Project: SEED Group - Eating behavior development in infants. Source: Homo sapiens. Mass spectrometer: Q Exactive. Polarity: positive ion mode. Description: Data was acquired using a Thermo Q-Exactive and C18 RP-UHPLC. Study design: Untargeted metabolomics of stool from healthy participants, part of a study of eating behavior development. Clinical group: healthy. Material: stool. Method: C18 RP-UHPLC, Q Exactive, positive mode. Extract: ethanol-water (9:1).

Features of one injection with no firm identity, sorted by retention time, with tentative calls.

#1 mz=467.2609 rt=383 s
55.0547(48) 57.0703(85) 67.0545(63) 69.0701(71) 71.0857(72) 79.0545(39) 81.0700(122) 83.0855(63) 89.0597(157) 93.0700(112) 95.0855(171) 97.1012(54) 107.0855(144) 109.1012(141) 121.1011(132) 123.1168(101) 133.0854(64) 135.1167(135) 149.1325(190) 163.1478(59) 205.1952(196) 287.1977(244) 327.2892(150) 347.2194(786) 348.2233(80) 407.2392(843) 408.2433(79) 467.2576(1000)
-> Losses from the precursor: C2H4O2 to 407.2392, C6H12O6 to 287.1977. Fragments with one fitting formula: 163.1478 C12H19+, 149.1325 C11H17+, 135.1167 C10H15+, 123.1168 C9H15+, 121.1011 C9H13+, 109.1012 C8H13+, 107.0855 C8H11+, 97.1012 C7H13+, 95.0855 C7H11+, 93.0700 C7H9+, 89.0597 C4H9O2+, 83.0855 C6H11+, 81.0700 C6H9+, 71.0857 C5H11+, 69.0701 C5H9+, 67.0545 C5H7+, 57.0703 C4H9+, 55.0547 C4H7+. Tentative formulas, best first: C23H40NaO8+ (93% of fragment height); C20H39N2O10+ (88% of fragment height).

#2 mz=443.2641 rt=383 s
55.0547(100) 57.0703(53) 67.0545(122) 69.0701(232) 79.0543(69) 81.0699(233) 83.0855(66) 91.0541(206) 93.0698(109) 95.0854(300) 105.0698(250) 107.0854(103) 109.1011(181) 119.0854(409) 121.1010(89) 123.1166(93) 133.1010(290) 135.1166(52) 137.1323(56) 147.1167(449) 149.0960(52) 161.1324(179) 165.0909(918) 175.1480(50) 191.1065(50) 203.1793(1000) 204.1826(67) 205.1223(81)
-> Likely formula C23H38O8 ([M+H]+, ion C23H39O8+). (p = 0.77).
Peak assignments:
- 55.0547 C4H7+
- 57.0703 C4H9+
- 67.0545 C5H7+
- 69.0701 C5H9+
- 79.0543 C6H7+
- 81.0699 C6H9+
- 83.0855 C6H11+
- 91.0541 C7H7+
- 93.0698 C7H9+
- 95.0854 C7H11+
- 105.0698 C8H9+
- 107.0854 C8H11+
- 109.1011 C8H13+
- 119.0854 C9H11+
- 121.1010 C9H13+
- 123.1166 C9H15+
- 135.1166 C10H15+
- 137.1323 C10H17+
- 147.1167 C11H15+
- 149.0960 C10H13O+
- 161.1324 C12H17+
- 165.0909 C10H13O2+
- 175.1480 C13H19+
- 191.1065 C12H15O2+
- 203.1793 C15H23+
- 205.1223 C13H17O2+
Possible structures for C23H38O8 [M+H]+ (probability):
- 0.20 Cochliobolin E, CC(=O)OCC1C2C(COC3OC(CO)C(O)C(O)C3O)=C(C)C1(C)CCC2C(C)C
- 0.80 none of these

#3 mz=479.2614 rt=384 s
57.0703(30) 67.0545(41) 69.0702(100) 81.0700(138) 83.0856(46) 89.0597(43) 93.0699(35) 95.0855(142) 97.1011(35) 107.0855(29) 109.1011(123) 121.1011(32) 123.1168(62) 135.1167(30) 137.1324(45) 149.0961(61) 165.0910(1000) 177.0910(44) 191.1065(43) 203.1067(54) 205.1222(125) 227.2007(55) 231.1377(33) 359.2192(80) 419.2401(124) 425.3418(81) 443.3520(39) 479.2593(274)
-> Likely formula C24H40O8 ([M+Na]+, ion C24H40NaO8+). (p = 0.88).
Peak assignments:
- 67.0545 C5H7+
- 69.0702 C5H9+
- 81.0700 C6H9+
- 83.0856 C6H11+
- 89.0597 C4H9O2+
- 95.0855 C7H11+
- 109.1011 C8H13+
- 123.1168 C9H15+
- 137.1324 C10H17+
- 149.0961 C10H13O+
- 165.0910 C10H13O2+
- 177.0910 C11H13O2+
- 191.1065 C12H15O2+
- 203.1067 C13H15O2+
- 205.1222 C13H17O2+
- 227.2007 C14H27O2+
- 359.2192 C20H32NaO4+ loss of C4H8O4
- 419.2401 C22H36NaO6+ loss of C2H4O2
- 479.2593 precursor

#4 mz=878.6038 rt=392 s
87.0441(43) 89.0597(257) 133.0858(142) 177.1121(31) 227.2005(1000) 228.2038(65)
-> [M+NH4]+ of C42H84O17; probably CCCCCCCCCCCC(=O)OCCOCCOCCOCCOCCOCCOCCOCCOCCOCCOCCOCCOCCOCCOCCO or a near isomer. (p = 0.75).
Peak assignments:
- 87.0441 C4H7O2+
- 89.0597 C4H9O2+
- 227.2005 C14H27O2+
Possible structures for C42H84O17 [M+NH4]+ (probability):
- 0.75 CCCCCCCCCCCC(=O)OCCOCCOCCOCCOCCOCCOCCOCCOCCOCCOCCOCCOCCOCCOCCO
- 0.25 none of these

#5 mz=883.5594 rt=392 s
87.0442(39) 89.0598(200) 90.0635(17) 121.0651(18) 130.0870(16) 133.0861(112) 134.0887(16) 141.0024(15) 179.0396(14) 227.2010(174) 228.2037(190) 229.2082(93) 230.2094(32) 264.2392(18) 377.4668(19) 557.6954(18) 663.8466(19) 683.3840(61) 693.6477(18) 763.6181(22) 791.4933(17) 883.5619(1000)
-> [M+Na]+ of C42H84O17; probably CCCCCCCCCCCC(=O)OCCOCCOCCOCCOCCOCCOCCOCCOCCOCCOCCOCCOCCOCCOCCO or a near isomer. Another ion of the same compound would help confirm this. (p = 0.71).
Peak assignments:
- 87.0442 C4H7O2+
- 89.0598 C4H9O2+
- 121.0651 C8H9O+
- 141.0024 C2H5O7+
- 227.2010 C14H27O2+
- 683.3840 C30H60NaO15+
- 883.5619 precursor

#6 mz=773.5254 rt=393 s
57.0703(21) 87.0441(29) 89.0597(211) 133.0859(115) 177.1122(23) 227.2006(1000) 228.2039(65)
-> [M+H]+ of C38H76O15; probably CCCCCCCCCCCC(=O)OCCOCCOCCOCCOCCOCCOCCOCCOCCOCCOCCOCCOCCO or a near isomer. Class: Fatty Acyls. (p = 0.73).
Peak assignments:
- 89.0597 C4H9O2+
- 227.2006 C14H27O2+
Possible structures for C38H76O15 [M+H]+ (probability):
- 0.73 CCCCCCCCCCCC(=O)OCCOCCOCCOCCOCCOCCOCCOCCOCCOCCOCCOCCOCCO
- 0.27 none of these

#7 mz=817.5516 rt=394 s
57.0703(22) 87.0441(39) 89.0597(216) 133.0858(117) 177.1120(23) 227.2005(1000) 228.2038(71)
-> Tentatively CCCCCCCCCCCC(=O)OCCOCCOCCOCCOCCOCCOCCOCCOCCOCCOCCOCCOCCOCCO or a related isomer (C40H80O16, [M+H]+). (p = 0.66).
Peak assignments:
- 89.0597 C4H9O2+
- 227.2005 C14H27O2+
Possible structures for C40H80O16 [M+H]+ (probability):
- 0.66 CCCCCCCCCCCC(=O)OCCOCCOCCOCCOCCOCCOCCOCCOCCOCCOCCOCCOCCOCCO
- 0.34 none of these

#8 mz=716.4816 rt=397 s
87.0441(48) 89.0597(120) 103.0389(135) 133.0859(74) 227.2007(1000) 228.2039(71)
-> Tentatively CCCCCCCCCCCC(=O)OCCOCCOCCOCCOCCOCCOCCOCCOCCOCCOCC(=O)O or a related isomer (C34H66O14, [M+NH4]+). Class: Carboxylic acids and derivatives. (p = 0.64).
Peak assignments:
- 87.0441 C4H7O2+
- 89.0597 C4H9O2+
- 103.0389 C4H7O3+
- 227.2007 C14H27O2+
Possible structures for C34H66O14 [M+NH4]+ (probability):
- 0.64 CCCCCCCCCCCC(=O)OCCOCCOCCOCCOCCOCCOCCOCCOCCOCCOCC(=O)O
- 0.36 none of these

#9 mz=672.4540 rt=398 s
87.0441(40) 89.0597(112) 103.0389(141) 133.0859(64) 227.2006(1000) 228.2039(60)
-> [M+NH4]+ of C32H62O13; probably CCCCCCCCCCCC(=O)OCCOCCOCCOCCOCCOCCOCCOCCOCCOCC(=O)O or a near isomer. Class: Carboxylic acids and derivatives. (p = 0.74).
Peak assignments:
- 87.0441 C4H7O2+
- 89.0597 C4H9O2+
- 103.0389 C4H7O3+
- 227.2006 C14H27O2+
Possible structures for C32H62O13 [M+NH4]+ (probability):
- 0.74 CCCCCCCCCCCC(=O)OCCOCCOCCOCCOCCOCCOCCOCCOCCOCC(=O)O
- 0.26 none of these

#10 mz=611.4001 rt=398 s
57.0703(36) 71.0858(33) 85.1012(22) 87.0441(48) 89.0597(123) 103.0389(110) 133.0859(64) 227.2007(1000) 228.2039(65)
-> Tentatively CCCCCCCCCCCC(=O)OCCOCCOCCOCCOCCOCCOCCOCCOCC(=O)O or a related isomer (C30H58O12, [M+H]+). Class: Carboxylic acids and derivatives. (p = 0.68).
Peak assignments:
- 87.0441 C4H7O2+
- 89.0597 C4H9O2+
- 103.0389 C4H7O3+
- 227.2007 C14H27O2+
Possible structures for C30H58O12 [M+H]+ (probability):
- 0.68 CCCCCCCCCCCC(=O)OCCOCCOCCOCCOCCOCCOCCOCCOCC(=O)O
- 0.32 none of these

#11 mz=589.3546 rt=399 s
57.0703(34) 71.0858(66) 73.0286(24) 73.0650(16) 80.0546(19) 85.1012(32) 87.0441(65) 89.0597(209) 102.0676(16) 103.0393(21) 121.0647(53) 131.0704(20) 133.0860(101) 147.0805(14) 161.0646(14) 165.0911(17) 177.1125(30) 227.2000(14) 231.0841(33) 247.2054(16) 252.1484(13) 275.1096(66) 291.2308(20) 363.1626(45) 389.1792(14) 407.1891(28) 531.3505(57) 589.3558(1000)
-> Likely formula C28H54O11 ([M+Na]+, ion C28H54NaO11+). (p = 0.81).
Peak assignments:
- 57.0703 C4H9+
- 71.0858 C5H11+
- 73.0286 C3H5O2+
- 73.0650 C4H9O+
- 85.1012 C6H13+
- 87.0441 C4H7O2+
- 89.0597 C4H9O2+
- 103.0393 C4H7O3+
- 121.0647 C8H9O+
- 131.0704 C6H11O3+
- 147.0805 C10H11O+
- 165.0911 C10H13O2+
- 177.1125 C8H17O4+
- 227.2000 C14H27O2+
- 231.0841 C8H16NaO6+
- 247.2054 C17H27O+
- 275.1096 C10H20NaO7+
- 363.1626 C14H28NaO9+
- 389.1792 C16H30NaO9+
- 589.3558 precursor
Possible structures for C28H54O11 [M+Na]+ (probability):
- 0.22 CCCCCCCCCCCC(=O)OCCOCCOCCOCCOCCOCCOCCOCC(=O)O
- 0.78 none of these

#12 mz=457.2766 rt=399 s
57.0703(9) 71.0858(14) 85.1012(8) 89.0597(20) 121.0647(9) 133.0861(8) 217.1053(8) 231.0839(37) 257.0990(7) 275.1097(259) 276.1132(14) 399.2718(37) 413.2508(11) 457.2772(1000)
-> [M+Na]+ of C22H42O8; probably CCCCCCCCCCCC(=O)OCCOCCOCCOCCOCC(=O)O or a near isomer. Class: Carboxylic acids and derivatives. (p = 0.71).
Peak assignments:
- 71.0858 C5H11+
- 89.0597 C4H9O2+
- 231.0839 C8H16NaO6+
- 275.1097 C10H20NaO7+ loss of C12H22O
- 399.2718 C20H40NaO6+ loss of C2H2O2
- 413.2508 C20H38NaO7+ loss of C2H4O
- 457.2772 precursor
Possible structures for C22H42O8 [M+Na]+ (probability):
- 0.71 CCCCCCCCCCCC(=O)OCCOCCOCCOCCOCC(=O)O
- 0.29 none of these

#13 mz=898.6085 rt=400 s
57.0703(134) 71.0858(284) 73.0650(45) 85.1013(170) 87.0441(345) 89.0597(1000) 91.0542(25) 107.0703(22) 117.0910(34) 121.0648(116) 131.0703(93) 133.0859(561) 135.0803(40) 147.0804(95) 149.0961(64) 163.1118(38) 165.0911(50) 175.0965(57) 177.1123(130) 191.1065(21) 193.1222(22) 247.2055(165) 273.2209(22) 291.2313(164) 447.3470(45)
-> Tentatively CCCCCCCCCc1ccc(OCCOCCOCCOCCOCCOCCOCCOCCOCCOCCOCCOCCOCCOCCOCCO)cc1 or a related isomer (C45H84O16, [M+NH4]+). (p = 0.52).
Peak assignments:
- 57.0703 C4H9+
- 71.0858 C5H11+
- 73.0650 C4H9O+
- 85.1013 C6H13+
- 87.0441 C4H7O2+
- 89.0597 C4H9O2+
- 121.0648 C8H9O+
- 131.0703 C6H11O3+
- 135.0803 C9H11O+
- 147.0804 C10H11O+
- 149.0961 C10H13O+
- 165.0911 C10H13O2+
- 175.0965 C8H15O4+
- 177.1123 C8H17O4+
- 247.2055 C17H27O+
- 291.2313 C19H31O2+
- 447.3470 C28H47O4+
Possible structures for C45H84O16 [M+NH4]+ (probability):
- 0.39 CCCCCCCCCc1ccc(OCCOCCOCCOCCOCCOCCOCCOCCOCCOCCOCCOCCOCCOCCOCCO)cc1
- 0.04 CCC(C)CCC(CC)c1ccc(OCCOCCOCCOCCOCCOCCOCCOCCOCCOCCOCCOCCOCCOCCOCCO)cc1
- 0.57 none of these

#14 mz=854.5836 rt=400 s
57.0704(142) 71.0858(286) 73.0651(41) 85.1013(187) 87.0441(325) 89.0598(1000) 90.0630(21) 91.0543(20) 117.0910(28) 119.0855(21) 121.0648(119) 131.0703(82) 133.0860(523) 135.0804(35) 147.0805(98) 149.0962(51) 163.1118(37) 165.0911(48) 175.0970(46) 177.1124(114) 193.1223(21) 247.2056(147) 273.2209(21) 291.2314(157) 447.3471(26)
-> Tentatively CCCCCCCCCc1ccc(OCCOCCOCCOCCOCCOCCOCCOCCOCCOCCOCCOCCOCCOCCO)cc1 or a related isomer (C43H80O15, [M+NH4]+). (p = 0.52).
Peak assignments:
- 57.0704 C4H9+
- 71.0858 C5H11+
- 73.0651 C4H9O+
- 85.1013 C6H13+
- 87.0441 C4H7O2+
- 89.0598 C4H9O2+
- 121.0648 C8H9O+
- 131.0703 C6H11O3+
- 147.0805 C10H11O+
- 149.0962 C10H13O+
- 165.0911 C10H13O2+
- 175.0970 C8H15O4+
- 177.1124 C8H17O4+
- 247.2056 C17H27O+
- 291.2314 C19H31O2+
Possible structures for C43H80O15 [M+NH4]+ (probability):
- 0.33 CCCCCCCCCc1ccc(OCCOCCOCCOCCOCCOCCOCCOCCOCCOCCOCCOCCOCCOCCO)cc1
- 0.06 CCC(C)CCC(CC)c1ccc(OCCOCCOCCOCCOCCOCCOCCOCCOCCOCCOCCOCCOCCOCCO)cc1
- 0.04 CCCCCCC(C)(C)c1ccc(OCCOCCOCCOCCOCCOCCOCCOCCOCCOCCOCCOCCOCCOCCO)cc1
- 0.57 none of these

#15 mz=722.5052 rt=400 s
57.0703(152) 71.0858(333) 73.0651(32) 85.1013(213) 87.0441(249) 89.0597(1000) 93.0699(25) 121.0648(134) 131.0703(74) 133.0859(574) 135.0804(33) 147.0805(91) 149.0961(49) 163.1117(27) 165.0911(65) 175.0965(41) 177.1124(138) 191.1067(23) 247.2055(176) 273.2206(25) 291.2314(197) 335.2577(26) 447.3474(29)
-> Tentatively CCCCCCCCCc1ccc(OCCOCCOCCOCCOCCOCCOCCOCCOCCOCCOCCO)cc1 or a related isomer (C37H68O12, [M+NH4]+). Class: Phenol ethers. (p = 0.53).
Peak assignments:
- 57.0703 C4H9+
- 71.0858 C5H11+
- 85.1013 C6H13+
- 87.0441 C4H7O2+
- 89.0597 C4H9O2+
- 121.0648 C8H9O+
- 131.0703 C6H11O3+
- 147.0805 C10H11O+
- 149.0961 C10H13O+
- 165.0911 C10H13O2+
- 175.0965 C8H15O4+
- 177.1124 C8H17O4+
- 247.2055 C17H27O+
- 291.2314 C19H31O2+
Possible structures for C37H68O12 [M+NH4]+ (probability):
- 0.37 CCCCCCCCCc1ccc(OCCOCCOCCOCCOCCOCCOCCOCCOCCOCCOCCO)cc1
- 0.11 CCCCCCC(C)(C)c1ccc(OCCOCCOCCOCCOCCOCCOCCOCCOCCOCCOCCO)cc1
- 0.06 CCC(C)CCC(CC)c1ccc(OCCOCCOCCOCCOCCOCCOCCOCCOCCOCCOCCO)cc1
- 0.46 none of these

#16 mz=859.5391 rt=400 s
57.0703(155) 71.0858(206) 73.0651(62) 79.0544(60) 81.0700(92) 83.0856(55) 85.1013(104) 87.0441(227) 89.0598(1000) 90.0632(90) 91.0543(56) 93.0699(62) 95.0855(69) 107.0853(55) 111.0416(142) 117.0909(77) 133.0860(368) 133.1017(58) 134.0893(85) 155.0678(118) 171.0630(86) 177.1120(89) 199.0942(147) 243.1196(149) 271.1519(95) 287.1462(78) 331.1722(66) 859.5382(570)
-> Ion formula probably C43H80NaO15+. (p = 0.64).
Peak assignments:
- 57.0703 C4H9+
- 71.0858 C5H11+
- 73.0651 C4H9O+
- 79.0544 C6H7+
- 81.0700 C6H9+
- 83.0856 C6H11+
- 85.1013 C6H13+
- 87.0441 C4H7O2+
- 89.0598 C4H9O2+
- 91.0543 C7H7+
- 93.0699 C7H9+
- 95.0855 C7H11+
- 107.0853 C8H11+
- 111.0416 C4H8NaO2+
- 117.0909 C6H13O2+
- 155.0678 C6H12NaO3+
- 171.0630 C6H12NaO4+
- 177.1120 C8H17O4+
- 199.0942 C8H16NaO4+
- 243.1196 C10H20NaO5+
- 271.1519 C12H24NaO5+
- 287.1462 C12H24NaO6+
- 331.1722 C14H28NaO7+
- 859.5382 precursor
Possible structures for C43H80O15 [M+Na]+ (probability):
- 0.43 CCCCCCCCCc1ccc(OCCOCCOCCOCCOCCOCCOCCOCCOCCOCCOCCOCCOCCOCCO)cc1
- 0.57 none of these

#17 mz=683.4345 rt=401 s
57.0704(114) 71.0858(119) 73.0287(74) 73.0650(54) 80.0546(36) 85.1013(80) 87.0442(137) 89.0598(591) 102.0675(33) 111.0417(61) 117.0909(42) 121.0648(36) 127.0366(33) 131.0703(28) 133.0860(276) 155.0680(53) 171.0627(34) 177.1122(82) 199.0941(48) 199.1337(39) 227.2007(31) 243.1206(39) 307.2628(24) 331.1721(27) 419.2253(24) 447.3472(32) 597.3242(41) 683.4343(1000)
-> Likely formula C35H64O11 ([M+Na]+, ion C35H64NaO11+). (p = 0.81).
Peak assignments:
- 57.0704 C4H9+
- 71.0858 C5H11+
- 73.0287 C3H5O2+
- 73.0650 C4H9O+
- 85.1013 C6H13+
- 87.0442 C4H7O2+
- 89.0598 C4H9O2+
- 111.0417 C4H8NaO2+
- 117.0909 C6H13O2+
- 121.0648 C8H9O+
- 127.0366 C4H8NaO3+
- 131.0703 C6H11O3+
- 155.0680 C6H12NaO3+
- 171.0627 C6H12NaO4+
- 177.1122 C8H17O4+
- 199.0941 C8H16NaO4+
- 199.1337 C11H19O3+
- 227.2007 C14H27O2+
- 243.1206 C10H20NaO5+
- 307.2628 C20H35O2+
- 331.1721 C14H28NaO7+
- 447.3472 C28H47O4+
- 597.3242 C29H50NaO11+ loss of C6H14
- 683.4343 precursor
Possible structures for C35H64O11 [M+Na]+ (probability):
- 0.13 CCCCCCC(C)(C)c1ccc(OCCOCCOCCOCCOCCOCCOCCOCCOCCOCCO)cc1
- 0.08 CCCCCCCCCc1ccc(OCCOCCOCCOCCOCCOCCOCCOCCOCCOCCO)cc1
- 0.79 none of these

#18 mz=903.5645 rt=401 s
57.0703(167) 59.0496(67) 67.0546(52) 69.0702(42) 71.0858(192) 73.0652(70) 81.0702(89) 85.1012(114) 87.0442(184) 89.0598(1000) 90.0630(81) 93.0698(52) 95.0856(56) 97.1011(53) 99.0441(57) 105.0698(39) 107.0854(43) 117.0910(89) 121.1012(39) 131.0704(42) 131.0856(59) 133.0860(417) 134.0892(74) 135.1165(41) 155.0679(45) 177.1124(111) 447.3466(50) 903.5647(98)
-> Tentatively CCCCCCCCCc1ccc(OCCOCCOCCOCCOCCOCCOCCOCCOCCOCCOCCOCCOCCOCCOCCO)cc1 or a related isomer (C45H84O16, [M+Na]+). Another ion of the same compound would help confirm this. (p = 0.51).
Peak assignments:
- 57.0703 C4H9+
- 59.0496 C3H7O+
- 67.0546 C5H7+
- 69.0702 C5H9+
- 71.0858 C5H11+
- 73.0652 C4H9O+
- 81.0702 C6H9+
- 85.1012 C6H13+
- 87.0442 C4H7O2+
- 89.0598 C4H9O2+
- 93.0698 C7H9+
- 95.0856 C7H11+
- 97.1011 C7H13+
- 99.0441 C5H7O2+
- 107.0854 C8H11+
- 117.0910 C6H13O2+
- 131.0704 C6H11O3+
- 131.0856 C10H11+
- 135.1165 C10H15+
- 155.0679 C6H12NaO3+
- 177.1124 C8H17O4+
- 903.5647 precursor

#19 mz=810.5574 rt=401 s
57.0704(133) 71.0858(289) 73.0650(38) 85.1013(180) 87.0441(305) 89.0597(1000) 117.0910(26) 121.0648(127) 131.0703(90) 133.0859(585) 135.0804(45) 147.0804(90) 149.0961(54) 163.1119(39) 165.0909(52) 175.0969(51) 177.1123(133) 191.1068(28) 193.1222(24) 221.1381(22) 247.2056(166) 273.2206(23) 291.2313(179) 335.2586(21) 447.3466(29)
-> Tentatively CCCCCCCCCc1ccc(OCCOCCOCCOCCOCCOCCOCCOCCOCCOCCOCCOCCOCCO)cc1 or a related isomer (C41H76O14, [M+NH4]+). (p = 0.52).
Peak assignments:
- 57.0704 C4H9+
- 71.0858 C5H11+
- 85.1013 C6H13+
- 87.0441 C4H7O2+
- 89.0597 C4H9O2+
- 121.0648 C8H9O+
- 131.0703 C6H11O3+
- 135.0804 C9H11O+
- 147.0804 C10H11O+
- 149.0961 C10H13O+
- 165.0909 C10H13O2+
- 175.0969 C8H15O4+
- 177.1123 C8H17O4+
- 247.2056 C17H27O+
- 291.2313 C19H31O2+
Possible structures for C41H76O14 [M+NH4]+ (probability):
- 0.23 CCCCCCCCCc1ccc(OCCOCCOCCOCCOCCOCCOCCOCCOCCOCCOCCOCCOCCO)cc1
- 0.05 CCCCCCC(C)(C)c1ccc(OCCOCCOCCOCCOCCOCCOCCOCCOCCOCCOCCOCCOCCO)cc1
- 0.05 CCC(C)CCC(CC)c1ccc(OCCOCCOCCOCCOCCOCCOCCOCCOCCOCCOCCOCCOCCO)cc1
- 0.03 CCCCCC(C)(CC)c1ccc(OCCOCCOCCOCCOCCOCCOCCOCCOCCOCCOCCOCCOCCO)cc1
- 0.64 none of these
